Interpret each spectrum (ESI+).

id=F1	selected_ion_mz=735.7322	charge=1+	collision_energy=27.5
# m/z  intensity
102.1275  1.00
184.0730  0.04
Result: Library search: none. Candidate ion formulas, none certain: C47H95N2O3+, score 0.82. If right, neutral C47H94N2O3, [M+H]+. Fragments with one fitting formula: 102.1275 C6H16N+. RT = 22.0 min

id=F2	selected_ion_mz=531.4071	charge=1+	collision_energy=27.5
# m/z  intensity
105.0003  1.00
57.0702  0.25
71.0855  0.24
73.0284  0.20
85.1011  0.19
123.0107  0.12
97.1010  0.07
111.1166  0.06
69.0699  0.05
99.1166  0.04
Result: Likely CCCCCCCCCCCCOC(=O)CCSCCC(=O)OCCCCCCC(O)CCCCC or a close isomer (C30H58O5S, [M+H]+). Class: Carboxylic acids and derivatives. RT = 22.4 min.
Peak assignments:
  57.0702 C4H9+
  69.0699 C5H9+
  71.0855 C5H11+
  73.0284 C3H5O2+
  85.1011 C6H13+
  97.1010 C7H13+
  105.0003 C3H5O2S+
  111.1166 C8H15+
  123.0107 C3H7O3S+
Candidates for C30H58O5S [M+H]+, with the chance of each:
  Didodecyl 3,3'-sulphinylbispropionate, CCCCCCCCCCCCOC(=O)CC[S+]([O-])CCC(=O)OCCCCCCCCCCCC, p=0.30
  CCCCCCCCCCCCOC(=O)CCSCCC(=O)OCCCCCCC(O)CCCCC, p=0.05
  CCCCCCCCCCCCOC(=O)CCSCC(O)C(=O)OCCCCCCCCCCCC, p=0.04
  CC(C)CCCCCCCCCOC(=O)CC[S+]([O-])CCC(=O)OCCCCCCCCCC(C)C (in silico), p=0.03
  CCCCCCCCCCCCOC(=O)CCSCCC(=O)OCCCCCCCCCCCCO (in silico), p=0.03
  none of these, p=0.55

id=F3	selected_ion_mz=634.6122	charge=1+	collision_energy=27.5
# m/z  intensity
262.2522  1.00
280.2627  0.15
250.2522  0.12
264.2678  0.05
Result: A weak lead: Cer 41:2;O2, C41H79NO3, [M+H]+. RT = 22.2 min.
Peak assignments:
  250.2522 C17H32N+
  262.2522 C18H32N+
  264.2678 C18H34N+
  280.2627 C18H34NO+

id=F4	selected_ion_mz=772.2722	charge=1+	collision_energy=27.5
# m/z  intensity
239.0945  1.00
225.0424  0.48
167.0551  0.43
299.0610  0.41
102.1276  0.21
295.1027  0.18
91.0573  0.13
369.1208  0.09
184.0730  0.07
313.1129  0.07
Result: Likely siloxane background ion. RT = 22.1 min

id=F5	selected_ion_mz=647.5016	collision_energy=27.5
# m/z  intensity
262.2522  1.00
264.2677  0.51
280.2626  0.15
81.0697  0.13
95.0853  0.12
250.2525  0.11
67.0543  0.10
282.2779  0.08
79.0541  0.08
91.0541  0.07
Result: Tentative composition C43H67O4+. This scan alone may not settle the call. Much of the strong signal is not assigned to this ion. RT = 22.4 min

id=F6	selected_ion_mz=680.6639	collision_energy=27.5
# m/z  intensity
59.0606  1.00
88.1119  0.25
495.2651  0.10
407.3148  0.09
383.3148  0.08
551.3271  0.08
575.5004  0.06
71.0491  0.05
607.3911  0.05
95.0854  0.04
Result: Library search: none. Candidate ion formulas, none certain: C42H86N3O3+, score 0.23. Fragments with one fitting formula: 88.1119 C5H14N+, 71.0491 C4H7O+, 59.0606 C2H7N2+. The spectrum may be mixed. RT = 22.3 min

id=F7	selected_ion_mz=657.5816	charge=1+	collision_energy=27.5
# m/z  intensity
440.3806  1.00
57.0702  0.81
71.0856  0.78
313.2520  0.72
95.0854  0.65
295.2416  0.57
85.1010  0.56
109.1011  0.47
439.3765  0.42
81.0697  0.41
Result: Tentative composition C39H78NO6+. The selected precursor is its M+1 isotope peak. RT = 22.5 min

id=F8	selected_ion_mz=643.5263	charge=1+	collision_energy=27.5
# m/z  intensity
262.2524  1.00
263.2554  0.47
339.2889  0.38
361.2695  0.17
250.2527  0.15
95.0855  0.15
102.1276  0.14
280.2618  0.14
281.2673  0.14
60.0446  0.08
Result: Tentative composition C39H72NaO5+. This scan alone may not settle the call. RT = 21.9 min

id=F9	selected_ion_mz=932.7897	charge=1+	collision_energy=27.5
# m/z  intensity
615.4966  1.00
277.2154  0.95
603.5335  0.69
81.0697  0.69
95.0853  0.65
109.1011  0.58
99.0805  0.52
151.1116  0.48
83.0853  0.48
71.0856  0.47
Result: Ion formula C57H106NO8+; adduct and structure open. This scan alone may not settle the call. RT = 22.1 min.
Peak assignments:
  71.0856 C5H11+
  81.0697 C6H9+
  83.0853 C6H11+
  95.0853 C7H11+
  99.0805 C6H11O+
  109.1011 C8H13+
  151.1116 C10H15O+
  277.2154 C18H29O2+
  603.5335 C39H71O4+
  615.4966 C39H67O5+

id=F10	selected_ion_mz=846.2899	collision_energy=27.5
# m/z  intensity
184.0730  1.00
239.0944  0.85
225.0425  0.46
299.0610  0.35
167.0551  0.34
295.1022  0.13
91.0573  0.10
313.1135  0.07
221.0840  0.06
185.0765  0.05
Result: Likely siloxane background ion. This scan alone may not settle the call. RT = 22.5 min

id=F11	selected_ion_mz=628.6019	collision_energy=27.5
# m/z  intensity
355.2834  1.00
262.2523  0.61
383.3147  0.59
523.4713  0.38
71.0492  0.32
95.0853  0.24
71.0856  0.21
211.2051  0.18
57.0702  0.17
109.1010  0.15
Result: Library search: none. No formula scored well. Fragments with one fitting formula: 109.1010 C8H13+, 95.0853 C7H11+, 71.0856 C5H11+, 71.0492 C4H7O+, 57.0702 C4H9+. The spectrum may be mixed. RT = 22.0 min

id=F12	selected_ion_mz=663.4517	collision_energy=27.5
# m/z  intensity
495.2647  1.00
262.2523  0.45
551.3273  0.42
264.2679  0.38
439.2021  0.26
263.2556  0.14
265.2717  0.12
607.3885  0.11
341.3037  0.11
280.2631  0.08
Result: Likely Tris(2,4-di-tert-butylphenyl)phosphate, CC(C)(C)c1ccc(OP(=O)(Oc2ccc(C(C)(C)C)cc2C(C)(C)C)Oc2ccc(C(C)(C)C)cc2C(C)(C)C)c(C(C)(C)C)c1 or a close isomer (C42H63O4P, [M+H]+). RT = 22.4 min.
Peak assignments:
  439.2021 C26H32O4P+
  495.2647 C30H40O4P+
  551.3273 C34H48O4P+
  607.3885 C38H56O4P+ (loss of C4H8)
Candidates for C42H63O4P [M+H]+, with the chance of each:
  Tris(2,4-di-tert-butylphenyl)phosphate, CC(C)(C)c1ccc(OP(=O)(Oc2ccc(C(C)(C)C)cc2C(C)(C)C)Oc2ccc(C(C)(C)C)cc2C(C)(C)C)c(C(C)(C)C)c1, p=0.29
  tris(3,5-ditert-butylphenyl) phosphate, CC(C)(C)c1cc(OP(=O)(Oc2cc(C(C)(C)C)cc(C(C)(C)C)c2)Oc2cc(C(C)(C)C)cc(C(C)(C)C)c2)cc(C(C)(C)C)c1, p=0.05
  tris(3,4-ditert-butylphenyl) phosphate, CC(C)(C)c1ccc(OP(=O)(Oc2ccc(C(C)(C)C)c(C(C)(C)C)c2)Oc2ccc(C(C)(C)C)c(C(C)(C)C)c2)cc1C(C)(C)C, p=0.03
  none of these, p=0.63

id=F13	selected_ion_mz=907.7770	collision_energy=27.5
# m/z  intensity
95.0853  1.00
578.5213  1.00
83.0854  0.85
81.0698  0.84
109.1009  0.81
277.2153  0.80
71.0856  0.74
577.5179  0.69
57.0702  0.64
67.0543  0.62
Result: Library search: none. No formula scored well. Fragments with one fitting formula: 109.1009 C8H13+, 95.0853 C7H11+, 83.0854 C6H11+, 81.0698 C6H9+, 71.0856 C5H11+, 67.0543 C5H7+, 57.0702 C4H9+. RT = 22.3 min

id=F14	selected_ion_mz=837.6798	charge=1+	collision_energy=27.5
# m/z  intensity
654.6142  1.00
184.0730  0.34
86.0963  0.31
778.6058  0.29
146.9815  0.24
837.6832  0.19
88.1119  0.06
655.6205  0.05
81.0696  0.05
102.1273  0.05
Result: Likely the lipid SM 42:1;O2 (C47H95N2O6P, [M+Na]+). RT = 22.0 min.
Peak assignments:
  81.0696 C6H9+
  86.0963 C5H12N+
  88.1119 C5H14N+
  102.1273 C6H16N+
  146.9815 C2H5NaO4P+
  654.6142 C42H81NNaO2+
  778.6058 C44H86NNaO6P+ (loss of C3H9N)
  837.6832 C47H95N2NaO6P+ precursor

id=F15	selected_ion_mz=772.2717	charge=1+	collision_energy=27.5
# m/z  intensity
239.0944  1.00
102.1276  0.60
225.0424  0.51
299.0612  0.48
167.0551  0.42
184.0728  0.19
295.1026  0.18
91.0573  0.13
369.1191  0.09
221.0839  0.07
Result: Likely siloxane background ion. RT = 22.4 min

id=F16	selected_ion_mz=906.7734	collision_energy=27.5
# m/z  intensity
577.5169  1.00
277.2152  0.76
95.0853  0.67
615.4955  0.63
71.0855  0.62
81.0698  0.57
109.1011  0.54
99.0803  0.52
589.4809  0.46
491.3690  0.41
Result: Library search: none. No formula scored well. Fragments with one fitting formula: 109.1011 C8H13+, 99.0803 C6H11O+, 95.0853 C7H11+, 81.0698 C6H9+, 71.0855 C5H11+. RT = 22.3 min

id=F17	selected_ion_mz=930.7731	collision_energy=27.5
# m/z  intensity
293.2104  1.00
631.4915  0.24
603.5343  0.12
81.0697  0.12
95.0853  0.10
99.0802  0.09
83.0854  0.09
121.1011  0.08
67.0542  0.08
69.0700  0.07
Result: Tentative composition C57H104NO8+. RT = 22.4 min.
Peak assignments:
  67.0542 C5H7+
  69.0700 C5H9+
  81.0697 C6H9+
  83.0854 C6H11+
  95.0853 C7H11+
  99.0802 C6H11O+
  121.1011 C9H13+
  293.2104 C18H29O3+
  603.5343 C39H71O4+
  631.4915 C39H67O6+

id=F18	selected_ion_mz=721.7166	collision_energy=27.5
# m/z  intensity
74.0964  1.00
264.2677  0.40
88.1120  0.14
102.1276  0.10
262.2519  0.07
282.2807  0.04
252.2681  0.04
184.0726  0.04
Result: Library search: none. Candidate ion formulas, none certain: C46H93N2O3+, score 0.69. If right, neutral C46H92N2O3, [M+H]+. If C46H93N2O3+: fragments: 264.2677 C18H34N+, 262.2519 C18H32N+, 102.1276 C6H16N+, 88.1120 C5H14N+, 74.0964 C4H12N+. RT = 22.3 min

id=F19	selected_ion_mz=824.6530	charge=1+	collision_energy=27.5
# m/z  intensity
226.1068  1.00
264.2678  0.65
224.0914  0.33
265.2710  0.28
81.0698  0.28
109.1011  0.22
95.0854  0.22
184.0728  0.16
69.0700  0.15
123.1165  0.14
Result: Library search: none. No formula scored well. Fragments with one fitting formula: 123.1165 C9H15+, 109.1011 C8H13+, 95.0854 C7H11+, 81.0698 C6H9+, 69.0700 C5H9+. RT = 22.5 min

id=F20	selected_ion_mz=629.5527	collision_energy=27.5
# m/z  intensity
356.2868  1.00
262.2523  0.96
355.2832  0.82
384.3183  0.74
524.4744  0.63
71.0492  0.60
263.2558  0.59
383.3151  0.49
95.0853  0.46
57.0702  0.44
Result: Ion formula C37H74NO6+; adduct and structure open. Class: Glycerolipids. The selected precursor is its M+1 isotope peak. RT = 22.0 min

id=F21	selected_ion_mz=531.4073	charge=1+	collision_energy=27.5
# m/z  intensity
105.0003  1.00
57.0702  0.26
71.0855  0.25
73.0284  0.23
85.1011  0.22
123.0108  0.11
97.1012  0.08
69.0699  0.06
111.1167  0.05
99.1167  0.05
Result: Likely CCCCCCCCCCCCOC(=O)CCSCCC(=O)OCCCCCCC(O)CCCCC or a close isomer (C30H58O5S, [M+H]+). RT = 22.0 min.
Peak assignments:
  57.0702 C4H9+
  69.0699 C5H9+
  71.0855 C5H11+
  73.0284 C3H5O2+
  85.1011 C6H13+
  97.1012 C7H13+
  99.1167 C7H15+
  105.0003 C3H5O2S+
  111.1167 C8H15+
  123.0108 C3H7O3S+
Candidates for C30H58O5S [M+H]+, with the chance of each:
  Didodecyl 3,3'-sulphinylbispropionate, CCCCCCCCCCCCOC(=O)CC[S+]([O-])CCC(=O)OCCCCCCCCCCCC, p=0.30
  CCCCCCCCCCCCOC(=O)CCSCCC(=O)OCCCCCCC(O)CCCCC, p=0.05
  CCCCCCCCCCCCOC(=O)CCSCC(O)C(=O)OCCCCCCCCCCCC, p=0.04
  CC(C)CCCCCCCCCOC(=O)CC[S+]([O-])CCC(=O)OCCCCCCCCCC(C)C (in silico), p=0.03
  CCCCCCCCCCCCOC(=O)CCSCCC(=O)OCCCCCCCCCCCCO (in silico), p=0.03
  none of these, p=0.55

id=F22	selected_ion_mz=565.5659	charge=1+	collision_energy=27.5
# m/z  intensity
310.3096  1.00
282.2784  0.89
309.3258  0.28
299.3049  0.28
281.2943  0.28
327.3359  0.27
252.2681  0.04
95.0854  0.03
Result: Likely N-[2-(hexadecanoylamino)ethyl]octadecanamide, CCCCCCCCCCCCCCCCCC(=O)NCCNC(=O)CCCCCCCCCCCCCCC or a close isomer (C36H72N2O2, [M+H]+). RT = 22.1 min.
Peak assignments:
  252.2681 C17H34N+
  281.2943 C18H37N2+
  282.2784 C18H36NO+
  299.3049 C18H39N2O+
  309.3258 C20H41N2+
  310.3096 C20H40NO+
  327.3359 C20H43N2O+
Candidates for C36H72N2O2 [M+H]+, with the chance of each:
  N-[2-(hexadecanoylamino)ethyl]octadecanamide, CCCCCCCCCCCCCCCCCC(=O)NCCNC(=O)CCCCCCCCCCCCCCC, p=0.73
  none of these, p=0.27

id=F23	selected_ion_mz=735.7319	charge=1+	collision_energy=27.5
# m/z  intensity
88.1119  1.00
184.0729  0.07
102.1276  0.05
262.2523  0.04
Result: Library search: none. Candidate ion formulas, none certain: C47H95N2O3+, score 0.62. If right, neutral C47H94N2O3, [M+H]+. If C47H95N2O3+: peaks explained: 262.2523 C18H32N+, 102.1276 C6H16N+, 88.1119 C5H14N+. RT = 22.4 min

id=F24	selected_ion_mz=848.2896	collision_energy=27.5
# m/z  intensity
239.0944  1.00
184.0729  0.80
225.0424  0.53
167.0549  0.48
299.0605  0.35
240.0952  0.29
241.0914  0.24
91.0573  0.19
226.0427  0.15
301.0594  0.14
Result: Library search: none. No formula scored well. RT = 22.5 min

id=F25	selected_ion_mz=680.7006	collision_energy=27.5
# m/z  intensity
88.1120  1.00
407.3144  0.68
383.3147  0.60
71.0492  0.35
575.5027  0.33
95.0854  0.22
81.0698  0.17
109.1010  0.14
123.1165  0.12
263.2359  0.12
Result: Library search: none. No formula scored well. Fragments with one fitting formula: 123.1165 C9H15+, 109.1010 C8H13+, 95.0854 C7H11+, 88.1120 C5H14N+, 81.0698 C6H9+, 71.0492 C4H7O+. The spectrum may be mixed. RT = 22.2 min

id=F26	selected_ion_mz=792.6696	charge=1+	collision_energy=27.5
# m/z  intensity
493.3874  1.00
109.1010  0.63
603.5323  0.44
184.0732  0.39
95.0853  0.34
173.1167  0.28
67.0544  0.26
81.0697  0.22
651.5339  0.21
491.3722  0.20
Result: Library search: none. No formula scored well. Fragments with one fitting formula: 173.1167 C9H17O3+, 109.1010 C8H13+, 95.0853 C7H11+, 81.0697 C6H9+, 67.0544 C5H7+. RT = 22.0 min

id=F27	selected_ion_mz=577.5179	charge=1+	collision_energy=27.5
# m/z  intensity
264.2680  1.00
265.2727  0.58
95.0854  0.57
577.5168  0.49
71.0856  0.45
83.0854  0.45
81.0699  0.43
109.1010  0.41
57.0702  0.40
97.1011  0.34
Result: Tentative composition C37H69O4+. RT = 22.1 min.
Peak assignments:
  57.0702 C4H9+
  71.0856 C5H11+
  81.0699 C6H9+
  83.0854 C6H11+
  95.0854 C7H11+
  97.1011 C7H13+
  109.1010 C8H13+
  577.5168 C37H69O4+ precursor

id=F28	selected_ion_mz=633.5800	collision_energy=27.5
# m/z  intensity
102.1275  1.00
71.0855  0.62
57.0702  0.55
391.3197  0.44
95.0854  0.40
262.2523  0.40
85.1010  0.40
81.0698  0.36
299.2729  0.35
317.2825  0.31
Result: Tentative composition C41H77O4+. RT = 22.5 min.
Peak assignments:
  57.0702 C4H9+
  71.0855 C5H11+
  81.0698 C6H9+
  85.1010 C6H13+
  95.0854 C7H11+
  299.2729 C22H35+
  317.2825 C22H37O+
  391.3197 C25H43O3+

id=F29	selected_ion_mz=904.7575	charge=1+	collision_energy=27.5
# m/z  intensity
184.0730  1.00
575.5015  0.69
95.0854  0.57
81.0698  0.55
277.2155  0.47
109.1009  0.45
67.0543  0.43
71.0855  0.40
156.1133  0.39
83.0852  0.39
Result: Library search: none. No formula scored well. Fragments with one fitting formula: 156.1133 C7H14N3O+, 109.1009 C8H13+, 95.0854 C7H11+, 83.0852 C6H11+, 81.0698 C6H9+, 71.0855 C5H11+, 67.0543 C5H7+. RT = 21.9 min

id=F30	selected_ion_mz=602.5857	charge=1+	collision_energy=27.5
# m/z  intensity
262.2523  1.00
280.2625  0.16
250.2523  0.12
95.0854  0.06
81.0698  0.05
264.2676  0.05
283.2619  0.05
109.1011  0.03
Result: A weak lead: Cer 40:2;O2, C40H77NO3, [M+H-H2O]+. RT = 22.1 min.
Peak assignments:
  81.0698 C6H9+
  95.0854 C7H11+
  250.2523 C17H32N+
  262.2523 C18H32N+
  264.2676 C18H34N+
  280.2625 C18H34NO+
  283.2619 C18H35O2+

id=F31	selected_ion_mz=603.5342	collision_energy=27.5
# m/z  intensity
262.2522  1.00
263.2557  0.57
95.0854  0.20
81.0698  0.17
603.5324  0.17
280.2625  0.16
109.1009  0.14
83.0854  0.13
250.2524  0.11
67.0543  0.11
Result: Tentative composition C39H71O4+. The call may need more than this one scan. Much of the strong signal is not assigned to this ion. RT = 22.0 min

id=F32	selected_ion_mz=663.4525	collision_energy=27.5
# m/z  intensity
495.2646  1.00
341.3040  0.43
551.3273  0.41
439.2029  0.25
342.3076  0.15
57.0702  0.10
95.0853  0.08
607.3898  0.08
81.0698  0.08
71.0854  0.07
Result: Tentatively Tris(2,4-di-tert-butylphenyl)phosphate, CC(C)(C)c1ccc(OP(=O)(Oc2ccc(C(C)(C)C)cc2C(C)(C)C)Oc2ccc(C(C)(C)C)cc2C(C)(C)C)c(C(C)(C)C)c1 (C42H63O4P, [M+H]+). RT = 22.0 min.
Peak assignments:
  57.0702 C4H9+
  71.0854 C5H11+
  81.0698 C6H9+
  95.0853 C7H11+
  439.2029 C26H32O4P+
  495.2646 C30H40O4P+
  551.3273 C34H48O4P+
  607.3898 C38H56O4P+ (loss of C4H8)
Candidates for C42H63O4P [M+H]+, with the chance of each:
  Tris(2,4-di-tert-butylphenyl)phosphate, CC(C)(C)c1ccc(OP(=O)(Oc2ccc(C(C)(C)C)cc2C(C)(C)C)Oc2ccc(C(C)(C)C)cc2C(C)(C)C)c(C(C)(C)C)c1, p=0.55
  tris(3,5-ditert-butylphenyl) phosphate, CC(C)(C)c1cc(OP(=O)(Oc2cc(C(C)(C)C)cc(C(C)(C)C)c2)Oc2cc(C(C)(C)C)cc(C(C)(C)C)c2)cc(C(C)(C)C)c1, p=0.09
  tris(2,5-ditert-butylphenyl) phosphate, CC(C)(C)c1ccc(C(C)(C)C)c(OP(=O)(Oc2cc(C(C)(C)C)ccc2C(C)(C)C)Oc2cc(C(C)(C)C)ccc2C(C)(C)C)c1, p=0.05
  tris(3,4-ditert-butylphenyl) phosphate, CC(C)(C)c1ccc(OP(=O)(Oc2ccc(C(C)(C)C)c(C(C)(C)C)c2)Oc2ccc(C(C)(C)C)c(C(C)(C)C)c2)cc1C(C)(C)C, p=0.05
  tris(2,3-ditert-butylphenyl) phosphate, CC(C)(C)c1cccc(OP(=O)(Oc2cccc(C(C)(C)C)c2C(C)(C)C)Oc2cccc(C(C)(C)C)c2C(C)(C)C)c1C(C)(C)C, p=0.03
  none of these, p=0.23

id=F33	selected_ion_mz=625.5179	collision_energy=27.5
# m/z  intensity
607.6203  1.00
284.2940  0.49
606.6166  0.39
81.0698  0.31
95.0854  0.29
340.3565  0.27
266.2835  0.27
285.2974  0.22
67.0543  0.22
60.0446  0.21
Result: Ion formula C41H69O4+; adduct and structure open. This scan alone may not settle the call. Much of the strong signal is not assigned to this ion. The spectrum may be mixed. RT = 22.5 min

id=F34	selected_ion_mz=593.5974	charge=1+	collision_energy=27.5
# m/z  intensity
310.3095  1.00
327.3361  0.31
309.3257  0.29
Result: Likely CCCCCCCCCCCCCCCCCC(=O)NCCNC(=O)CCCCCCCCCCCCCCCCC or a close isomer (C38H76N2O2, [M+H]+). Class: Fatty Acyls. RT = 22.4 min.
Peak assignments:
  309.3257 C20H41N2+
  310.3095 C20H40NO+
  327.3361 C20H43N2O+
Candidates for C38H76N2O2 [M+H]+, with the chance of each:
  CCCCCCCCCCCCCCCCCC(=O)NCCNC(=O)CCCCCCCCCCCCCCCCC, p=0.75
  none of these, p=0.25

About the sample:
Mass spectrometer: Thermo Q Exactive Orbitrap
This injection: run type: pooled QC; method: positive mode; treatment: Control Diet; material: Heart; chromatography: Reversed phase; Imtakt Cadenza CD-C18 (150 x 2.1mm, 3um)
Data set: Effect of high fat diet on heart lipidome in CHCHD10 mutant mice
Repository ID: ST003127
